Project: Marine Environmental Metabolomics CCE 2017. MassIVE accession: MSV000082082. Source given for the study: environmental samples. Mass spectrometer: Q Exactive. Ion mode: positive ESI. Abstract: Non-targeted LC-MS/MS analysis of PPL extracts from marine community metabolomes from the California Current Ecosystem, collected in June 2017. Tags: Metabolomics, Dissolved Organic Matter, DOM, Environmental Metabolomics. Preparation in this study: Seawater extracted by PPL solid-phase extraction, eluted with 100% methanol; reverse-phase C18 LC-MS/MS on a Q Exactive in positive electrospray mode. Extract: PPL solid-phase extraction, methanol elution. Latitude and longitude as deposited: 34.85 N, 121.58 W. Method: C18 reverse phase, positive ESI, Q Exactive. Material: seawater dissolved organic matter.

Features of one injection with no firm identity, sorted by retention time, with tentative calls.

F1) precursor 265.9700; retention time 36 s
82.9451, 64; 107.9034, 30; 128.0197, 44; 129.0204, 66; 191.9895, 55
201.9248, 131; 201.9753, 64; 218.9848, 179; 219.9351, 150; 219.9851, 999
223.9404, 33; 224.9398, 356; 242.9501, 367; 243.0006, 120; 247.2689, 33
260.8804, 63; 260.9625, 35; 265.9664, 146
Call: Reads as inorganic or metal-containing ion.

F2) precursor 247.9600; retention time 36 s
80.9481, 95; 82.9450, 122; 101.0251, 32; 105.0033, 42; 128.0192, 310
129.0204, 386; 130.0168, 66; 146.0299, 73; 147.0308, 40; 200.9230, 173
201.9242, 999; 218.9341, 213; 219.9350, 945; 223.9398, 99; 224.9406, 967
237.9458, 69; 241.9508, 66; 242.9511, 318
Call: Reads as inorganic or metal-containing ion.

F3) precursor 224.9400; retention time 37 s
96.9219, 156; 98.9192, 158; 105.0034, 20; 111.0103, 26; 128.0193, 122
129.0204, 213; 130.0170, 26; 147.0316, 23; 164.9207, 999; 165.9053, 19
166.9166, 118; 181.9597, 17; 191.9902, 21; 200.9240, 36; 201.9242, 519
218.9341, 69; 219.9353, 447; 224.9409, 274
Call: Reads as inorganic or metal-containing ion.

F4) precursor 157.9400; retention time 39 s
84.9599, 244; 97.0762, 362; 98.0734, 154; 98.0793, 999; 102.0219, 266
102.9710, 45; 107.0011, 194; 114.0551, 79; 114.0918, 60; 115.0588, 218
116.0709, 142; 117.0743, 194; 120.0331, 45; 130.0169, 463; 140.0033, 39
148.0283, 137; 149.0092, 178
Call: No annotation.

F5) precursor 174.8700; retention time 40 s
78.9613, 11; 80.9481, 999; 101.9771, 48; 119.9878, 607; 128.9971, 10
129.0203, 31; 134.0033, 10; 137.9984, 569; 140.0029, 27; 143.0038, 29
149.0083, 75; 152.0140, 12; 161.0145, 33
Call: Reads as inorganic or metal-containing ion.

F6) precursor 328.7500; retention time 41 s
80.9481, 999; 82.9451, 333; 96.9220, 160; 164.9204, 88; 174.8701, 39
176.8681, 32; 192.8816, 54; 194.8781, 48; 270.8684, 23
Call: Reads as inorganic or metal-containing ion.

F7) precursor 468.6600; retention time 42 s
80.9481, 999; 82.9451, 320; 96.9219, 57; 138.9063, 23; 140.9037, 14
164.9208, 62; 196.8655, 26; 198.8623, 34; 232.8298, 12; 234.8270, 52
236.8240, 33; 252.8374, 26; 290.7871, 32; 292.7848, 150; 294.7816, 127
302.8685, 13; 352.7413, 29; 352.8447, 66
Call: Reads as inorganic or metal-containing ion.

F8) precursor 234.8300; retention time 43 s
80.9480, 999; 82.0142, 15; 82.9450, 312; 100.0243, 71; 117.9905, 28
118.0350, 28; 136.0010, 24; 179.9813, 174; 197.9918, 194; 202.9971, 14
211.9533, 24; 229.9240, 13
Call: Reads as inorganic or metal-containing ion.

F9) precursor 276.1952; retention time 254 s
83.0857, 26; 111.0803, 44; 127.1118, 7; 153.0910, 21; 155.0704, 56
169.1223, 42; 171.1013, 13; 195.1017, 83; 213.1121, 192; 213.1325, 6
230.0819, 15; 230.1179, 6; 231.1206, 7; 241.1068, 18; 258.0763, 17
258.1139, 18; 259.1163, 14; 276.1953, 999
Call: Best ion formula, uncertain: C17H26NO2+.

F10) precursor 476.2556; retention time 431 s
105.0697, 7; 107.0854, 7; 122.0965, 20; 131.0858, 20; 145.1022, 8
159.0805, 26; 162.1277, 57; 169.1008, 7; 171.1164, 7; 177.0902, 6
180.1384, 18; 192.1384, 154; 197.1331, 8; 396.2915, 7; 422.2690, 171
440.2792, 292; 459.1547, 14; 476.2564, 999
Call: Neutral losses: HCl to 440.2792. Small ions: 162.1277 C11H16N+, 131.0858 C10H11+, 122.0965 C8H12N+.

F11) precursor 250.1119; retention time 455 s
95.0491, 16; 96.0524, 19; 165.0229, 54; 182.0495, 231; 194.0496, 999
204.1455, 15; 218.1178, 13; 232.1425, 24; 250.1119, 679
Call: Best ion formula, uncertain: C11H16N5S+.
Possible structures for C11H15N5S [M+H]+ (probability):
- N-(3-methylbut-2-enyl)-2-methylsulfanyl-7H-purin-6-amine, CSc1nc(NCC=C(C)C)c2[nH]cnc2n1: 31%
- not listed: 69%
Fragment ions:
- 250.1119 = C11H16N5S+ (precursor)
- 194.0496 = C7H8N5S+ (loss of C4H8)
- 182.0495 = C6H8N5S+ (loss of C5H8)
- 165.0229 = C6H5N4S+ (loss of C5H11N)

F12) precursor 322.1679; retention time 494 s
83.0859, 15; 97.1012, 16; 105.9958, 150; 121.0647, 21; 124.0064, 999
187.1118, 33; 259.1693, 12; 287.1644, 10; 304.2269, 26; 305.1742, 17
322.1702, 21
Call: Candidate ion formulas, none certain: C14H28NO5S+ (80% of fragment height). Top candidate: [M+H]+ of C14H27NO5S. Assuming C14H28NO5S+: fragments: 124.0064 C2H6NO3S+, 105.9958 C2H4NO2S+.

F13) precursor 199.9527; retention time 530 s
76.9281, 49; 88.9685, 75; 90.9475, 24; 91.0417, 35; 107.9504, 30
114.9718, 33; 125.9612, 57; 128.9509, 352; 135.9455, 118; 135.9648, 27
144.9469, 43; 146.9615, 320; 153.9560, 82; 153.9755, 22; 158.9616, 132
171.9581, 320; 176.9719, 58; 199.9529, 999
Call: Reads as inorganic or metal-containing ion.

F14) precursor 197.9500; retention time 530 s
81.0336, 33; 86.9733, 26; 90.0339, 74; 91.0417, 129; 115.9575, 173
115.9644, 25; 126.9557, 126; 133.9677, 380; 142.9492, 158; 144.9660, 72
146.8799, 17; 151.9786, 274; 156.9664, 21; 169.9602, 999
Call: Reads as inorganic or metal-containing ion.

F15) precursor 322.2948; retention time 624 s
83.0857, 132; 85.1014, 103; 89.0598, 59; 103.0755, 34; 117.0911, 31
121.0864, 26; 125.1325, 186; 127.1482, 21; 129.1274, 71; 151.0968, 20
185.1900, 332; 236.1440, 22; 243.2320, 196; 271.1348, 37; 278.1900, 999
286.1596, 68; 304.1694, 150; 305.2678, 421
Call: Best ion formula, uncertain: C17H40NO4+. The call may need more than this one scan.
